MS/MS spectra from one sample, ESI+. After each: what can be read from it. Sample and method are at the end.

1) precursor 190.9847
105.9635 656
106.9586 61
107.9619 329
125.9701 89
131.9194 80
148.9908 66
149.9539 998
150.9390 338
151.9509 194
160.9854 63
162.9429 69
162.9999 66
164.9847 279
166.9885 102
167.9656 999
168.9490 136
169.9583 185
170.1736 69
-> Reads as inorganic or metal-containing ion. Confidence 0.65. tR 6.3 min.

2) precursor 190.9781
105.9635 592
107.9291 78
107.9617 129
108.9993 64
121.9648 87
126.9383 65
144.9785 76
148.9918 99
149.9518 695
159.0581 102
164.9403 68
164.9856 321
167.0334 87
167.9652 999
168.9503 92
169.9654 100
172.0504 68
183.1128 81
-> Reads as inorganic or metal-containing ion. Confidence 0.65. tR 6.3 min.

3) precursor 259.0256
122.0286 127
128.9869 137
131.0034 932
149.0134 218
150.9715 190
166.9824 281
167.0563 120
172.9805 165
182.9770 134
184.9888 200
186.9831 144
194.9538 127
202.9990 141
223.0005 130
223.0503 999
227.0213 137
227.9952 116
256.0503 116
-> Precursor loses HCl to 223.0503. tR 6.8 min.

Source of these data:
Mass spectrometer: maXis 4G
Sample: run type: blank
Study: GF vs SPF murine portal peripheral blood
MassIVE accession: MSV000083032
